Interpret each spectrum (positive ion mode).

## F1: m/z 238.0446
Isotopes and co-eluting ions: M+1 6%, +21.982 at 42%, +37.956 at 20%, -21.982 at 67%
[59.0460] 4
[115.0401] 17 C5H7O3+
[120.9639] 13
[146.0052] 4
[176.9866] 31
[195.0035] 100 C3H9NaO6P+ (C2H5N lost)
[196.9096] 4
Result: Tentatively glycerol-3-phosphoethanolamine, NCCOP(=O)(O)OCC(O)CO (C5H14NO6P, [M+Na]+). Eluted at 6.4 min.
Structure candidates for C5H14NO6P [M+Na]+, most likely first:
- glycerol-3-phosphoethanolamine, NCCOP(=O)(O)OCC(O)CO: 0.60
- none of these: 0.40

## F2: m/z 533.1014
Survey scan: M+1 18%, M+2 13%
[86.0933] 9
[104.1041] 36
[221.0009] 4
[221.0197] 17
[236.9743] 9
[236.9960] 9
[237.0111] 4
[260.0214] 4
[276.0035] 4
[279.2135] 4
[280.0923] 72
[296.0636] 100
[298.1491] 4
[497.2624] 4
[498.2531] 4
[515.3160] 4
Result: Candidate ion formulas, none certain: C15H27N4O13P2+ (score 0.19, explains 80%). Eluted at 6.4 min.

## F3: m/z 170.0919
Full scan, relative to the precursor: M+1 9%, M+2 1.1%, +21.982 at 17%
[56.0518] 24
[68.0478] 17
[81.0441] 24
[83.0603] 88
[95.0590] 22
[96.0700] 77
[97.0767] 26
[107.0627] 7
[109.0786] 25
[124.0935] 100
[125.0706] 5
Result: Likely formula C7H11N3O2 ([M+H]+, ion C7H12N3O2+). Some main peaks are unassigned, so the spectrum may be mixed. Eluted at 6.4 min.

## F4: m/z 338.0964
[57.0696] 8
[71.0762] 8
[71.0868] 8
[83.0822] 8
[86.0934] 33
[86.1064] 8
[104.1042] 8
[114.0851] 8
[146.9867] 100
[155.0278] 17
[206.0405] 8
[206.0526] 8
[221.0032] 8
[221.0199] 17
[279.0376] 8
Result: Small ions: 71.0868 C5H11+, 57.0696 C4H9+. Eluted at 6.4 min.

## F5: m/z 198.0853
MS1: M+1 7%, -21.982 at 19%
[53.0352] 8
[57.0356] 17
[69.0297] 8
[81.0340] 100 C5H5O+
[85.0236] 8
[85.0326] 8
[96.0521] 8
[107.0525] 8
[109.0273] 25
[153.0621] 17 C5H10N2NaO2+ (CH3NO lost)
Result: [M+Na]+ of C6H13N3O3, probably Citrulline, NC(=O)NCCCC(N)C(=O)O. Another ion of the same compound would help confirm this. Eluted at 6.3 min.

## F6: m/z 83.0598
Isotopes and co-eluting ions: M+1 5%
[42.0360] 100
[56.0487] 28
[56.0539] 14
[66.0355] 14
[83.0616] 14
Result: Ion formula C4H7N2+; adduct and structure open. Some main peaks are unassigned, so the spectrum may be mixed. Eluted at 6.4 min.

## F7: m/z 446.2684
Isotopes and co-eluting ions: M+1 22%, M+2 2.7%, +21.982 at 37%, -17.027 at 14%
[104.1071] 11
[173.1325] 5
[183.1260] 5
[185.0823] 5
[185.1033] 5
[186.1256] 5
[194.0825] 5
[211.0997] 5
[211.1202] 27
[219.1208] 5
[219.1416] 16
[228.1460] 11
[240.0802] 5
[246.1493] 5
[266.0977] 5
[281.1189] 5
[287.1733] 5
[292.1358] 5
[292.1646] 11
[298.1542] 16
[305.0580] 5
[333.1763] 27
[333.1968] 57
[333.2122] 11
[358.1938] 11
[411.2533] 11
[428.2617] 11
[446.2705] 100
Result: Small ions: 173.1325 C13H17+, 104.1071 C5H14NO+. Possible markers: 104.1071 (choline). Eluted at 6.4 min.

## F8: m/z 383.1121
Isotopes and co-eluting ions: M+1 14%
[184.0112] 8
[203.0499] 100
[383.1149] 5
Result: Ion formula probably C12H24NaO12+. Another ion of the same compound would help confirm this. Some main peaks are unassigned, so the spectrum may be mixed. Eluted at 6.3 min.

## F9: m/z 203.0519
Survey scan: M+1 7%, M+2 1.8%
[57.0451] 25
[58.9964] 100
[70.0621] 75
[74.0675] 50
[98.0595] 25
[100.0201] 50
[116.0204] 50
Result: Ion formula probably C6H12NaO6+. May be an in-source fragment. Some main peaks are unassigned, so the spectrum may be mixed. Eluted at 6.3 min.

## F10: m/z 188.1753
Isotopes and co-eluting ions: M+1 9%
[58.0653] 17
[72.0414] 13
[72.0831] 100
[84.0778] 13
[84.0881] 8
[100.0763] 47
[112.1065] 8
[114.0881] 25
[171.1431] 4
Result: Ion formula C9H22N3O+; adduct and structure open. A better scan would help confirm this. Some main peaks are unassigned, so the spectrum may be mixed. Eluted at 6.3 min.

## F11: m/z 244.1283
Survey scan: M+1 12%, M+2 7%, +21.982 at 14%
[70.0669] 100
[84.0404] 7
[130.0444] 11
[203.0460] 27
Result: Ion formula C10H18N3O4+; adduct and structure open. A better scan would help confirm this. Some main peaks are unassigned, so the spectrum may be mixed. Eluted at 6.4 min.

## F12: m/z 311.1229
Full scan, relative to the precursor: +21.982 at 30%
[84.0455] 58 C4H6NO+
[91.0535] 6 C7H7+ benzyl/tropylium
[95.0480] 6 C6H7O+ (*c1ccc(O)cc1)
[119.0443] 15 C3H7N2O3+
[123.0422] 49
[130.0475] 12
[136.0755] 100 C8H10NO+ tyrosine immonium
[147.0462] 41
[165.0563] 76
[182.0720] 9
[202.0938] 18
[248.0908] 9 C13H14NO4+ (CH5NO2 lost)
[294.1011] 6
Result: [M+H]+ of C14H18N2O6, probably Glutamyltyrosine, NC(CCC(=O)NC(Cc1ccc(O)cc1)C(=O)O)C(=O)O. Eluted at 6.4 min.
Structure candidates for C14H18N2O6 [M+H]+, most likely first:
- Glutamyltyrosine, NC(CCC(=O)NC(Cc1ccc(O)cc1)C(=O)O)C(=O)O: 0.87
- none of these: 0.13

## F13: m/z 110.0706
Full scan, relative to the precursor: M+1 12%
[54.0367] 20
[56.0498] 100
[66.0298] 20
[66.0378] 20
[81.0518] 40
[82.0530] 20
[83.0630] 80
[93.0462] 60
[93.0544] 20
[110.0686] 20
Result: Ion formula C5H8N3+; adduct and structure open. A better scan would help confirm this. Eluted at 6.4 min.

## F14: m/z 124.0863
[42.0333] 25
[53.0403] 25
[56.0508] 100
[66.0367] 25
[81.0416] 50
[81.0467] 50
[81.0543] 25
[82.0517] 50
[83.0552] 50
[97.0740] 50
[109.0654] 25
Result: Small ions: 56.0508 C3H6N+, 42.0333 C2H4N+. Eluted at 6.3 min.

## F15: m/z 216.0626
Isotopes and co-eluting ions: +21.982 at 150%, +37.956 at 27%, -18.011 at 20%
[44.0493] 100 C2H6N+
[98.9856] 7
Result: [M+H]+ of C5H14NO6P, probably glycerol-3-phosphoethanolamine, NCCOP(=O)(O)OCC(O)CO. Eluted at 6.4 min.
Structure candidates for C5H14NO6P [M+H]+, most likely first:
- glycerol-3-phosphoethanolamine, NCCOP(=O)(O)OCC(O)CO: 0.77
- none of these: 0.23

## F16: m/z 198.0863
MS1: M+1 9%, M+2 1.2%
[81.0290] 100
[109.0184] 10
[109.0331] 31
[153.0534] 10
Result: [M+Na]+ of C6H13N3O3, probably Citrulline, NC(=O)NCCCC(N)C(=O)O. Another ion of the same compound would help confirm this. Eluted at 6.3 min.

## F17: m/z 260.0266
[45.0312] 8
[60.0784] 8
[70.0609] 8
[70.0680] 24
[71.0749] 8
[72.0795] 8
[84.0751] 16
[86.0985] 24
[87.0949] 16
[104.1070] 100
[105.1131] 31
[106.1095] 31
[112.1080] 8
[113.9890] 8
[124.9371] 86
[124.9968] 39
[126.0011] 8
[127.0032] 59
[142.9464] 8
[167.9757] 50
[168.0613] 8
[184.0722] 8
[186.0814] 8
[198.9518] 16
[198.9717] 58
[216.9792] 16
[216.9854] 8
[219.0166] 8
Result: Small ions: 127.0032 C5H3O4+. The spectrum may be mixed. Eluted at 6.4 min.

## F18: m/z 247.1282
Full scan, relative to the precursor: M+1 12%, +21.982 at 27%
[55.0537] 5 C4H7+
[72.0807] 100 C4H10N+ valine immonium
[84.0443] 91 C4H6NO+
[102.0540] 6 C4H8NO2+ (*CCC(N)C(=O)O)
[118.0896] 11
[130.0508] 6 C5H8NO3+ (*C(=O)CCC(N)C(=O)O)
[156.1038] 7
[184.0913] 21
Result: [M+H]+ of C10H18N2O5, probably gamma-glutamylvaline, CC(C)C(NC(=O)CCC(N)C(=O)O)C(=O)O. Eluted at 6.3 min.
Structure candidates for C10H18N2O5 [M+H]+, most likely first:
- gamma-glutamylvaline, CC(C)C(NC(=O)CCC(N)C(=O)O)C(=O)O: 0.70
- 2-amino-5-[[(1S)-1-carboxybutyl]amino]-5-oxopentanoic acid, CCCC(NC(=O)CCC(N)C(=O)O)C(=O)O: 0.04
- none of these: 0.26

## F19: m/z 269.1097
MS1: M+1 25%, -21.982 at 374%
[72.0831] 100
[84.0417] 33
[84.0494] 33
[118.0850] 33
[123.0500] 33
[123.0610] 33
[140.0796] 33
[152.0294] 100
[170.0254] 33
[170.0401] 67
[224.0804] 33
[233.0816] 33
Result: Ion formula C10H18N2NaO5+; adduct and structure open. Another ion of the same compound would help confirm this. Some main peaks are unassigned, so the spectrum may be mixed. Eluted at 6.3 min.

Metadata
Source: Homo sapiens
Instrument: ABI Sciex 6600 TripleTOF
Run details: genotype: wild type; strain: PLC/PRF/5 (PLC) hepatocellular carcinoma cell line; material: Cultured cells; chromatography: HILIC; ACQUITY UPLC BEH Amide (100 x 2.1mm,1.7um)
Study: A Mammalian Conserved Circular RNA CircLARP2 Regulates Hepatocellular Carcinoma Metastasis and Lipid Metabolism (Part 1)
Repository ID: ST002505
